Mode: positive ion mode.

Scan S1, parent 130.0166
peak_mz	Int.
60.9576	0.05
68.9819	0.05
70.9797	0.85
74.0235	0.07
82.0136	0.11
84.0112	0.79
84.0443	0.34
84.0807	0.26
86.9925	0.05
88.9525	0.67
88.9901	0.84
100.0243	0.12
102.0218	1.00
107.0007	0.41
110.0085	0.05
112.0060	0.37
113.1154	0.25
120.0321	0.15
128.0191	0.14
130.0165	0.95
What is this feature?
Mass differences fit H2O to 112.0060, CO to 102.0218, CH2O2 to 84.0112, CH4S to 82.0136. Elutes at 0.8 min.

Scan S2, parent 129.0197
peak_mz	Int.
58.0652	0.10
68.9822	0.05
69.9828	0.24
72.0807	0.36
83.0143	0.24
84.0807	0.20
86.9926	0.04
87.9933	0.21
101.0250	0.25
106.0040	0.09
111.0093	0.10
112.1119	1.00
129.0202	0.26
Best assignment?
Mass differences fit H2O to 111.0093, CO to 101.0250, CH2O2 to 83.0143. Elutes at 0.8 min.

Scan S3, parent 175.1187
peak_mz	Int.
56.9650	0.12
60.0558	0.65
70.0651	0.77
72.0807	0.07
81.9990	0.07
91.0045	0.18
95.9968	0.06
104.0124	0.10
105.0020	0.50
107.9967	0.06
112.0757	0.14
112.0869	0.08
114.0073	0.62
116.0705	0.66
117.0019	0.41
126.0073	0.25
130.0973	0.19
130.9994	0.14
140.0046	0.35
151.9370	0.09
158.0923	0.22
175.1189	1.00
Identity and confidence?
Tentatively Arginine, NC(N)=NCCCC(N)C(=O)O (C6H14N4O2, [M+H]+). Likely class: Carboxylic acids and derivatives. Elutes at 1.1 min.
Structure candidates for C6H14N4O2 [M+H]+, most likely first: 56% Arginine, NC(N)=NCCCC(N)C(=O)O; 44% not listed
Assigned peaks: 70.0651: C4H8N+ loss of C2H7N3O2; 72.0807: C4H10N+ loss of C2H5N3O2; 112.0869: C5H10N3+ loss of CH5NO2; 116.0705: C5H10NO2+ loss of CH5N3; 130.0973: C5H12N3O+ loss of CH3NO; 158.0923: C6H12N3O2+ loss of NH3; 175.1189: precursor

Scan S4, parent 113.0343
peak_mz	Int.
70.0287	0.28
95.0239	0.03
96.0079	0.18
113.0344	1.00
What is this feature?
[M+H]+ of C4H4N2O2, probably Uracil, O=c1cc[nH]c(=O)[nH]1. Elutes at 1.3 min.
Structure candidates for C4H4N2O2 [M+H]+, most likely first: 79% Uracil, O=c1cc[nH]c(=O)[nH]1; 21% not listed
Assigned peaks: 70.0287: C3H4NO+ loss of HNCO; 95.0239: C4H3N2O+ loss of H2O; 96.0079: C4H2NO2+ loss of NH3; 113.0344: precursor

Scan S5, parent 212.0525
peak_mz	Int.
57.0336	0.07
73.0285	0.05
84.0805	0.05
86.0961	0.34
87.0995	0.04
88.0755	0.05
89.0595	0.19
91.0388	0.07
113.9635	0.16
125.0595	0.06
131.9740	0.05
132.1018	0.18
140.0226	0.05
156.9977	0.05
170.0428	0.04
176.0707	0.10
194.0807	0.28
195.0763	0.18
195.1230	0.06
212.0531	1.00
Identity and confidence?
The ion is C7H11NNaO5+. This ion alone may not settle the call. Elutes at 1.3 min.

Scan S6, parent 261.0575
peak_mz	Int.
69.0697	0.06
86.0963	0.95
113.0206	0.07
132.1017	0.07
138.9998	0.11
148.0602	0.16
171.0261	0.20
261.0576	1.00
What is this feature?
Unassigned. Elutes at 1.4 min.

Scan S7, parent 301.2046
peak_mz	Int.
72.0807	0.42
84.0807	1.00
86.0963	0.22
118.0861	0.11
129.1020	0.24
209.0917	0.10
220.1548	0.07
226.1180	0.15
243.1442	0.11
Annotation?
Fragments with one fitting formula: 129.1020 C6H13N2O+, 86.0963 C5H12N+, 84.0807 C5H10N+, 72.0807 C4H10N+. Possible markers: 86.0963 (leucine or isoleucine immonium), 84.0807 (lysine or pipecolate immonium). Elutes at 1.6 min.

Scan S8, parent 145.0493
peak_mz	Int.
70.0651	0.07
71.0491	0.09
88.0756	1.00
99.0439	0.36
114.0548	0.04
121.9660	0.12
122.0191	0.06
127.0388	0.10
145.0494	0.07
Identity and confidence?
The ion is C6H9O4+. Some main peaks are unassigned, so the spectrum may be mixed. Elutes at 2.0 min.

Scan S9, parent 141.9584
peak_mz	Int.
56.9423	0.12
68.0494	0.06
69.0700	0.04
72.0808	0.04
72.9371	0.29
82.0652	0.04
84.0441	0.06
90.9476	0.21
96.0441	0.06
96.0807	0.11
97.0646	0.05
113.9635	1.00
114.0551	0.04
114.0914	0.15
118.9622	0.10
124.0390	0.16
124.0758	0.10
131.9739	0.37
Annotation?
Likely iron adduct ion: FeC3H4NO2+. Elutes at 2.1 min.

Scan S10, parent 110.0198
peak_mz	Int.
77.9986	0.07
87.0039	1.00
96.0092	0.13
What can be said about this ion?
Likely magnesium adduct ion: MgC2H4N3O+. Elutes at 2.2 min.

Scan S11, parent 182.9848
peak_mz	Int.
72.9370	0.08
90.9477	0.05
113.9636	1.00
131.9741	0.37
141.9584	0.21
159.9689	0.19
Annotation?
Reads as inorganic or metal-containing ion. Elutes at 2.3 min.

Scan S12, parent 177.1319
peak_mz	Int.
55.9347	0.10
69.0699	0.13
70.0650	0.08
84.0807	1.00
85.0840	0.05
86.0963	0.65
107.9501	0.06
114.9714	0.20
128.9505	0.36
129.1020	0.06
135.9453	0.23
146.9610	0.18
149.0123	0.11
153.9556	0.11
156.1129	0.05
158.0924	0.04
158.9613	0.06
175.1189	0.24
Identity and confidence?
Unknown. Elutes at 2.7 min.

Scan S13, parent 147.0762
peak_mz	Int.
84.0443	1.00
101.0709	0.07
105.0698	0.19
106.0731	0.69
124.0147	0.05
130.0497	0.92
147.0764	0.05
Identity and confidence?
[M+H]+ of C5H10N2O3, probably Glutamine, NC(=O)CCC(N)C(=O)O. Elutes at 2.8 min.
Structure candidates for C5H10N2O3 [M+H]+, most likely first: 80% Glutamine, NC(=O)CCC(N)C(=O)O; 4% [(1R)-1,4-diamino-4-oxobutyl] formate, NC(=O)CCC(N)OC=O; 16% not listed
Assigned peaks: 84.0443: C4H6NO+ loss of CH5NO2; 101.0709: C4H9N2O+ loss of CH2O2; 130.0497: C5H8NO3+ loss of NH3; 147.0764: precursor

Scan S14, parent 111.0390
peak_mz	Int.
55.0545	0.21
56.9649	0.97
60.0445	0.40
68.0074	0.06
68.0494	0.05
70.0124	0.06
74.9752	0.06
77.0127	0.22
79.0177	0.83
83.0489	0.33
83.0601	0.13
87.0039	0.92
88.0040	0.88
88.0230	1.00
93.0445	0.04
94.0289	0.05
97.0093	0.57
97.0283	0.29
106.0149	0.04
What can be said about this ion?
Fragments with one fitting formula: 60.0445 C2H6NO+. Elutes at 3.1 min.

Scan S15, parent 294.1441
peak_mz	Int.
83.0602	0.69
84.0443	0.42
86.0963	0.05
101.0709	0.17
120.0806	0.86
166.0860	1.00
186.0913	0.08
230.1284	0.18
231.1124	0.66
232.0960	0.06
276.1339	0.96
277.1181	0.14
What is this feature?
[M+H]+ of C14H19N3O4; a weak lead is Gln-Phe, NC(=O)CCC(N)C(=O)NC(Cc1ccccc1)C(=O)O or something close to it. Elutes at 3.1 min.
Structure candidates for C14H19N3O4 [M+H]+, most likely first: 69% Gln-Phe, NC(=O)CCC(N)C(=O)NC(Cc1ccccc1)C(=O)O; 31% not listed
Assigned peaks: 83.0602: C4H7N2+; 84.0443: C4H6NO+; 86.0963: C5H12N+; 101.0709: C4H9N2O+ loss of C10H11NO3; 120.0806: C8H10N+ loss of C6H10N2O4; 166.0860: C9H12NO2+ loss of C5H8N2O2; 186.0913: C12H12NO+ loss of C2H8N2O3; 230.1284: C13H16N3O+ loss of CH2O2 + H2O; 231.1124: C13H15N2O2+ loss of CH5NO2; 232.0960: C13H14NO3+ loss of CH6N2O; 276.1339: C14H18N3O3+ loss of H2O; 277.1181: C14H17N2O4+ loss of NH3

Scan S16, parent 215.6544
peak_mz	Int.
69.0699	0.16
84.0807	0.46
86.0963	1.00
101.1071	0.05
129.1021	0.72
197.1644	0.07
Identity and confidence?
No annotation. Elutes at 3.3 min.

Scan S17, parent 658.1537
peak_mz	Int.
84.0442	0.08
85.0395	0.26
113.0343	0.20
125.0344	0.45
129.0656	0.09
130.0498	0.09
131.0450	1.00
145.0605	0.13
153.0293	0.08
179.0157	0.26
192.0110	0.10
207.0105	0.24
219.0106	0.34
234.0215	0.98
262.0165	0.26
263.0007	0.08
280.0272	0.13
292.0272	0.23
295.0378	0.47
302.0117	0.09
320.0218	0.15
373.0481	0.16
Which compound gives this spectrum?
Tentative composition C26H32N3O15S+. Elutes at 3.4 min.
Assigned peaks: 84.0442: C4H6NO+; 85.0395: C3H5N2O+; 113.0343: C4H5N2O2+; 125.0344: C5H5N2O2+; 129.0656: C5H9N2O2+; 130.0498: C5H8NO3+; 131.0450: C4H7N2O3+; 145.0605: C5H9N2O3+; 153.0293: C6H5N2O3+; 179.0157: C9H7O2S+; 192.0110: C9H6NO2S+; 207.0105: C10H7O3S+; 219.0106: C11H7O3S+; 234.0215: C11H8NO3S+; 262.0165: C12H8NO4S+; 263.0007: C12H7O5S+; 280.0272: C12H10NO5S+; 292.0272: C13H10NO5S+; 302.0117: C14H8NO5S+; 320.0218: C14H10NO6S+; 373.0481: C17H13N2O6S+

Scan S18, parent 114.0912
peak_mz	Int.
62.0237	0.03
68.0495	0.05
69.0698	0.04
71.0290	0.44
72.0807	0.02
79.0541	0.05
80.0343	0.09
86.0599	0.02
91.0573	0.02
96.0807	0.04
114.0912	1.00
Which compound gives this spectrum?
The ion is C6H12NO+. Elutes at 3.4 min.

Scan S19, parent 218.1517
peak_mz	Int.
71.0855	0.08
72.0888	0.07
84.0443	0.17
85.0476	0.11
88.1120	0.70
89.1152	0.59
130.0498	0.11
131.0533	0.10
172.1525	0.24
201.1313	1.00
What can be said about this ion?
Fragments with one fitting formula: 130.0498 C5H8NO3+, 88.1120 C5H14N+, 84.0443 C4H6NO+, 71.0855 C5H11+. Possible markers: 84.0443 (glutamate or glutamine fragment). Elutes at 3.7 min.

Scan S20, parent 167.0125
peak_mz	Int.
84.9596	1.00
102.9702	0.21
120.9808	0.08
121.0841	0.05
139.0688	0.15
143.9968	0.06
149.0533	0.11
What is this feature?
Reads as inorganic or metal-containing ion. Elutes at 3.8 min.

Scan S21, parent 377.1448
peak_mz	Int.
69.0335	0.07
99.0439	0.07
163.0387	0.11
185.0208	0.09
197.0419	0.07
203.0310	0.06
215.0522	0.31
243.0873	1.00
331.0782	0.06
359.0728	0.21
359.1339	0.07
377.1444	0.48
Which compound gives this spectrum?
[M+H]+ of C17H20N4O6, probably Riboflavin, Cc1cc2nc3c(=O)[nH]c(=O)nc-3n(CC(O)C(O)C(O)CO)c2cc1C. Likely class: Pteridines and derivatives. Elutes at 4.1 min.
Structure candidates for C17H20N4O6 [M+H]+, most likely first: 71% Riboflavin, Cc1cc2nc3c(=O)[nH]c(=O)nc-3n(CC(O)C(O)C(O)CO)c2cc1C; 8% Cc1cccc2c1nc1c(=O)n(C)c(=O)nc-1n2CC(O)C(O)C(O)CO; 8% Cc1cc2nc3[nH]c(=O)n(CC(O)C(O)C(O)CO)c(=O)c3nc2cc1C; 7% Cc1cc2nc(-c3nnco3)c(=O)n(CC(O)C(O)C(O)CO)c2cc1C; 6% not listed
Assigned peaks: 69.0335: C4H5O+; 99.0439: C5H7O2+; 163.0387: C9H7O3+; 243.0873: C12H11N4O2+ (piece *n1c2nc(=O)[nH]c(=O)c-2nc2cc(C)c(C)cc21); 359.1339: C17H19N4O5+ loss of H2O; 377.1444: precursor

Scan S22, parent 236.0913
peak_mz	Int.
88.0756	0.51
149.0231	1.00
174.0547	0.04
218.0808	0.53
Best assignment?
Tentatively 2-(morpholine-4-carbonyl)benzoic acid, O=C(O)c1ccccc1C(=O)N1CCOCC1 (C12H13NO4, [M+H]+). Elutes at 4.5 min.
Structure candidates for C12H13NO4 [M+H]+, most likely first: 68% 2-(morpholine-4-carbonyl)benzoic acid, O=C(O)c1ccccc1C(=O)N1CCOCC1; 32% not listed
Assigned peaks: 88.0756: C4H10NO+ loss of C8H4O3; 149.0231: C8H5O3+ loss of C4H9NO; 174.0547: C10H8NO2+ loss of C2H6O2; 218.0808: C12H12NO3+ loss of H2O

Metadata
Organism: Nicotiana benthamiana
Mass spectrometer: Q Exactive
Preparation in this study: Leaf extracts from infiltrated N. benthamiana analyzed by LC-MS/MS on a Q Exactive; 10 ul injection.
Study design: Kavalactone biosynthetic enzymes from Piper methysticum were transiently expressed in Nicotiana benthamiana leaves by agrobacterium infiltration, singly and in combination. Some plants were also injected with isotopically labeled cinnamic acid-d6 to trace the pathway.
Run details: material: leaf; treatment: no labeled substrate; genotype: wild type, uninfiltrated
Title: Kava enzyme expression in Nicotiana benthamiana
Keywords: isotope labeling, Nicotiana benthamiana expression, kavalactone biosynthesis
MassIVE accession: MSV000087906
